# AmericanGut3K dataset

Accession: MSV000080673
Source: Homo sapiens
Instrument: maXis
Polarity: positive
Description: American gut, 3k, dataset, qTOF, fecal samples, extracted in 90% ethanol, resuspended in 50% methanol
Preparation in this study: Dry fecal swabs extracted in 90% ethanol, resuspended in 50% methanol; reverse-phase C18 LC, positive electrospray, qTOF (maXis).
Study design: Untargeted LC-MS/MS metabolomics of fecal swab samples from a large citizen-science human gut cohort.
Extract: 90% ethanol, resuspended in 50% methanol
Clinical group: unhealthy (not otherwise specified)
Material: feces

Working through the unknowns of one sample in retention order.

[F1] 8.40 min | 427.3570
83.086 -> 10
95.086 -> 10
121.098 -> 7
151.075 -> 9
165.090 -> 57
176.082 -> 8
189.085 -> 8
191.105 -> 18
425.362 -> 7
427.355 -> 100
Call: C29H47O2+; most likely C29H46O2 as [M+H]+. No structure assigned. Estimated probability 0.75.
Chance of each structure for C29H46O2 [M+H]+: CC(C)=CCCC(C)=CCCC(C)CCCC1(C)CCc2c(C)c(O)c(C)c(C)c2O1 32%; Cc1c(C)c2c(c(C)c1O)CCC(C)(CCCC(C)CC=CC(C)C=CCC(C)C)O2 15%; C=CC(C(C)CCC=C(C)CCCC(C)C)C1(C)CCc2c(C)c(O)c(C)c(C)c2O1 8%; CC(C)=CCCC(C)CCCC(C)=CCCC1(C)CCc2c(C)c(O)c(C)c(C)c2O1 (in silico) 3%; something else 42%
Peaks: 427.355: precursor; 191.105: C12H15O2+; 165.090: C10H13O2+; 151.075: C9H11O2+; 95.086: C7H11+; 83.086: C6H11+

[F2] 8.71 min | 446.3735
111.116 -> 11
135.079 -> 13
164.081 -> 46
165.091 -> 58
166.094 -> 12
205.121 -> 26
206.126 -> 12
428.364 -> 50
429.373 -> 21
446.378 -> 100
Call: Mass differences fit H2O to 428.364. Candidate ion formulas, none certain: C27H48N3O2+ (75% of fragment height). The first would be C27H47N3O2 as [M+H]+. If C27H48N3O2+: assigned ions: 428.364 C27H46N3O+, 205.121 C13H17O2+, 165.091 C10H13O2+, 164.081 C8H10N3O+, 135.079 C9H11O+, 111.116 C8H15+. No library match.

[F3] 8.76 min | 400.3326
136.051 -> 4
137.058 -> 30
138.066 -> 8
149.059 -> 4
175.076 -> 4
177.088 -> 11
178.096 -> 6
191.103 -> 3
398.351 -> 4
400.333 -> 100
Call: Candidate ion formulas, none certain: C25H42N3O+ (71% of fragment height). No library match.
